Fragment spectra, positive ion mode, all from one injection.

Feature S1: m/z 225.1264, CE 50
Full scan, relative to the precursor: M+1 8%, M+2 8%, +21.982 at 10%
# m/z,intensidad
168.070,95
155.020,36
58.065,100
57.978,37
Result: Tentative composition C8H21N2O3S+. Confidence 0.85. It comes off at 16.1 min.
Annotated peaks: m/z 58.065 C3H8N+ | m/z 168.070 C5H14NO3S+ (C3H7N lost)

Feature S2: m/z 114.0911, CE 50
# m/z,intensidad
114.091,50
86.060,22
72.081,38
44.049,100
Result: C6H12NO+; most likely C6H11NO as [M+H]+. No structure assigned. Confidence 0.89. The spectrum may be mixed. It comes off at 16.1 min.
Annotated peaks: m/z 44.049 C2H6N+ (C4H6O lost) | m/z 72.081 C4H10N+ (C2H2O lost) | m/z 86.060 C4H8NO+ (C2H4 lost) | m/z 114.091 C6H12NO+ precursor
Structure candidates, most likely first: N-acetylpyrrolidine, CC(=O)N1CCCC1 as [M+H]+ 7% | N-ethyl-N-(2-hydroxyethyl)acetamide, CCN(CCO)C(C)=O as [M+H-H2O]+ (in silico) 5% | 1-(2,3-dimethylaziridin-1-yl)ethanone, CC(=O)N1C(C)C1C as [M+H]+ 4% | not listed 84%

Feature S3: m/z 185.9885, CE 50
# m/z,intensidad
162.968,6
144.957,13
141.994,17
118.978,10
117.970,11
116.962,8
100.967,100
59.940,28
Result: Likely inorganic or metal-containing ion. Confidence 0.80. The spectrum may be mixed. It comes off at 16.1 min.

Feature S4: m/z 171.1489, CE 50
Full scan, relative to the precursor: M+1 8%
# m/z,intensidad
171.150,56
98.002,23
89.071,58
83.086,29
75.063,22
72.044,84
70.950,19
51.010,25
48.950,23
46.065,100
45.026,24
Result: Likely 3-Cyclohexyl-1,1-dimethylurea, CN(C)C(=O)NC1CCCCC1 (C9H18N2O, [M+H]+). Confidence 0.87. It comes off at 16.1 min.
Annotated peaks: m/z 46.065 C2H8N+ | m/z 51.010 C3HN+• | m/z 72.044 C3H6NO+ (C6H13N lost) | m/z 83.086 C6H11+ from *C1CCCCC1 | m/z 89.071 C3H9N2O+ (C6H10 lost) | m/z 171.150 C9H19N2O+ precursor
Structure candidates for C9H18N2O [M+H]+, most likely first: 3-Cyclohexyl-1,1-dimethylurea, CN(C)C(=O)NC1CCCCC1 87% | not listed 13%

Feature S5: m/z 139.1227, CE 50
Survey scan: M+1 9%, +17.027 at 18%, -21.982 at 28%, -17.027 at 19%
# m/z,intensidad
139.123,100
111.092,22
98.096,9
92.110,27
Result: Ion formula C8H15N2+; adduct and structure open. Confidence 0.94. It comes off at 16.1 min.
Annotated peaks: m/z 98.096 C6H12N+ (C2H3N lost) | m/z 111.092 C6H11N2+ (C2H4 lost) | m/z 139.123 C8H15N2+ precursor

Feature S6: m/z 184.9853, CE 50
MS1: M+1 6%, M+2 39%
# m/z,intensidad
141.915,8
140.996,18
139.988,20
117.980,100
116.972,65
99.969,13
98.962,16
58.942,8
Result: Likely inorganic or metal-containing ion. Confidence 0.80. It comes off at 16.2 min.

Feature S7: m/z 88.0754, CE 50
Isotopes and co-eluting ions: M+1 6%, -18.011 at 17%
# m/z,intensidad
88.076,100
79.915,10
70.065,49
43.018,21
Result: C4H10NO+; most likely C4H9NO as [M+H]+. No structure assigned. Confidence 0.76. It comes off at 16.1 min.
Annotated peaks: m/z 43.018 C2H3O+ (C2H7N lost) | m/z 70.065 C4H8N+ (H2O lost) | m/z 88.076 C4H10NO+ precursor
Structure candidates for C4H9NO [M+H]+, most likely first: 2-(1-Aziridinyl)ethanol, OCCN1CC1 24% | 3-aminobut-3-en-2-ol, C=C(N)C(C)O 4% | not listed 72%

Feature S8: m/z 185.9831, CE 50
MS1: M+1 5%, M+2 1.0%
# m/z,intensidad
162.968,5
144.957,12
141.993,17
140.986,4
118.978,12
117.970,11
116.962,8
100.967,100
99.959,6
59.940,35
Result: Likely inorganic or metal-containing ion. Confidence 0.80. It comes off at 16.2 min.

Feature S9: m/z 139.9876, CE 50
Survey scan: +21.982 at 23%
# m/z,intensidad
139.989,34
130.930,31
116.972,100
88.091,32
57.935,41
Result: Likely inorganic or metal-containing ion. Confidence 0.65. It comes off at 16.1 min.

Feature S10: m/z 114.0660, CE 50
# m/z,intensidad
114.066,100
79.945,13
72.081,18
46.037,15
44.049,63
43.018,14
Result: Not annotated. The spectrum may be mixed. It comes off at 16.2 min.

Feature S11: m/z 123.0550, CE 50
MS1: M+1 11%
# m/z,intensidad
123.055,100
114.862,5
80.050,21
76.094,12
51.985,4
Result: C6H7N2O+; most likely C6H6N2O as [M+H]+. No structure assigned. Confidence 0.73. It comes off at 16.1 min.
Annotated peaks: m/z 80.050 C5H6N+ (HNCO lost) | m/z 123.055 C6H7N2O+ precursor
Structure candidates for C6H6N2O [M+H]+, most likely first: Nicotinamide, NC(=O)c1cccnc1 32% | Isonicotinamide, NC(=O)c1ccncc1 11% | 4H-pyrrolo[1,2-e][1,2,5]oxadiazine, C1=NOc2cccn2C1 7% | not listed 50%

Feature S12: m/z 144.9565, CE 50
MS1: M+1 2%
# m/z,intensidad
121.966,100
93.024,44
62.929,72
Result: Likely inorganic or metal-containing ion. Confidence 0.80. It comes off at 16.1 min.

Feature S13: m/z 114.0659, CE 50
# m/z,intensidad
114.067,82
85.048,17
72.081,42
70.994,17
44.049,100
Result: C4H8N3O+; most likely C4H7N3O as [M+H]+. No structure assigned. Confidence 0.73. The spectrum may be mixed. It comes off at 16.1 min.
Annotated peaks: m/z 44.049 C2H6N+ (C2H2N2O lost) | m/z 114.067 C4H8N3O+ precursor
Structure candidates for C4H7N3O [M+H]+, most likely first: Creatinine, CN1CC(=O)NC1=N 26% | not listed 74%

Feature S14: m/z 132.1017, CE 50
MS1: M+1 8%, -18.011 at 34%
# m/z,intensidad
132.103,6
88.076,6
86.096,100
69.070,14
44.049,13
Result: [M+H]+ of C6H13NO2; probably Leucine, CC(C)CC(N)C(=O)O or a near isomer. Confidence 0.82. It comes off at 16.1 min.
Annotated peaks: m/z 44.049 C2H6N+ (C4H8O2 lost) | m/z 69.070 C5H9+ (CH5NO2 lost) | m/z 86.096 C5H12N+ (CH2O2 lost) | m/z 88.076 C4H10NO+ (C2H4O lost) | m/z 132.103 C6H14NO2+ precursor
Structure candidates for C6H13NO2 [M+H]+, most likely first: Leucine, CC(C)CC(N)C(=O)O 82% | not listed 18%

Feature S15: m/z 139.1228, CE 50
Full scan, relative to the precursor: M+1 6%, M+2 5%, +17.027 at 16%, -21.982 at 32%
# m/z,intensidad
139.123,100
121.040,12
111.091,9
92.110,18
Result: Ion formula C8H15N2+; adduct and structure open. This scan alone may not settle the call. It comes off at 16.2 min.

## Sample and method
Acquired on: Thermo Orbitrap Exploris 240
Run type: blank
Dataset: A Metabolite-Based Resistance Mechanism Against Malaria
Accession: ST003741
